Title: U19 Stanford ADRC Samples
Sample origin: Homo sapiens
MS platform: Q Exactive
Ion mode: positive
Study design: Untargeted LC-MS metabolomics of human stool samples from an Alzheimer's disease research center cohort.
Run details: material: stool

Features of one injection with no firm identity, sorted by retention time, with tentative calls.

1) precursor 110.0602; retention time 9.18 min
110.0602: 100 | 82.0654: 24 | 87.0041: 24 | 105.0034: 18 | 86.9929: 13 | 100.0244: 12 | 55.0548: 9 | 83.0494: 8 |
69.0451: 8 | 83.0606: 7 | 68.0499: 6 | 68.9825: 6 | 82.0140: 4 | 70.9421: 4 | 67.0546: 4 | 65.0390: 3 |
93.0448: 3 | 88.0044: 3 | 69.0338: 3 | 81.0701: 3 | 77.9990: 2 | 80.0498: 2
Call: Best ion formula, uncertain: C6H8NO+. This scan alone may not settle the call.

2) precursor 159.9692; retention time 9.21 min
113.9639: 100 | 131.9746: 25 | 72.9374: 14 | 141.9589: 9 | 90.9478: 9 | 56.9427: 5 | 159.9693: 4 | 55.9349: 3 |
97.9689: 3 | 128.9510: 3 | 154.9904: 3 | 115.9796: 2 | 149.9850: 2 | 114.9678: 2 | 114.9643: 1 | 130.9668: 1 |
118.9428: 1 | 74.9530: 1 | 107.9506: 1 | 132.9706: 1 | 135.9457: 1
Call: Likely inorganic or metal-containing ion.

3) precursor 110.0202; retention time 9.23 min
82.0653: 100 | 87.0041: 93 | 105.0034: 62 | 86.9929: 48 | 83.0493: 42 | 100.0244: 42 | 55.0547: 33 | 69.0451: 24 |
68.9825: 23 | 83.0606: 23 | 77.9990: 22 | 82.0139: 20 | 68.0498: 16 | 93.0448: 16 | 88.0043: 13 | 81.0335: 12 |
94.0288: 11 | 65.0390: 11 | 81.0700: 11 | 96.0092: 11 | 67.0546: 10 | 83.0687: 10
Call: Probably not a sample metabolite as such: magnesium adduct ion, MgC2H4N3O+. This scan alone may not settle the call.

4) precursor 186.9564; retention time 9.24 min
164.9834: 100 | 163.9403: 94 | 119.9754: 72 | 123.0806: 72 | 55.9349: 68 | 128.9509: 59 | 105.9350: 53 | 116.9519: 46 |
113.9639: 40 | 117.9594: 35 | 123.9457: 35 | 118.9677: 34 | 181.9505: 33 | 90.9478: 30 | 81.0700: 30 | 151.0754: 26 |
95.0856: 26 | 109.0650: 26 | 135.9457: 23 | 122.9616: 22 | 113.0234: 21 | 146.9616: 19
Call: Likely inorganic or metal-containing ion.

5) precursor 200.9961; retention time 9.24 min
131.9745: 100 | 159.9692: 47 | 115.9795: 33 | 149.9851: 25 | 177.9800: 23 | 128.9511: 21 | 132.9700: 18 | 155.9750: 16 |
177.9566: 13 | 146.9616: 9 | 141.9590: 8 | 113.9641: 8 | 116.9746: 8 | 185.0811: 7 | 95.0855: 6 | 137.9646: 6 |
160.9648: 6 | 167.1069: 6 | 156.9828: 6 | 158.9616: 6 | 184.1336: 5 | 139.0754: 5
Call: Likely inorganic or metal-containing ion.

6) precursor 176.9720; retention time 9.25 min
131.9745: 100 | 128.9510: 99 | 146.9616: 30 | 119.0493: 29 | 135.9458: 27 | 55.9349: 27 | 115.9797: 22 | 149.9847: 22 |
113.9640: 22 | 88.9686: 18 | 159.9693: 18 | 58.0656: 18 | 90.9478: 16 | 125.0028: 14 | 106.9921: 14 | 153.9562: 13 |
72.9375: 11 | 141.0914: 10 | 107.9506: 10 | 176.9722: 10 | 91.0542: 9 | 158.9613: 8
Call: Likely inorganic or metal-containing ion.

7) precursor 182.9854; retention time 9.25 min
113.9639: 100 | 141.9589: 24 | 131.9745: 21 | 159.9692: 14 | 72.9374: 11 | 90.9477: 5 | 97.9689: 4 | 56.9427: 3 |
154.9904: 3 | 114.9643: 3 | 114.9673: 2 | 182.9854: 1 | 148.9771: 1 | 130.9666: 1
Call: Likely inorganic or metal-containing ion.

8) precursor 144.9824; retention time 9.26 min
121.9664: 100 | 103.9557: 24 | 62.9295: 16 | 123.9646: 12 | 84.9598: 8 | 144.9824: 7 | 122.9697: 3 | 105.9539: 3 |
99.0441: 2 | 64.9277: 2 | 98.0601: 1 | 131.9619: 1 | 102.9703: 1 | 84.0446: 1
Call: Likely inorganic or metal-containing ion.
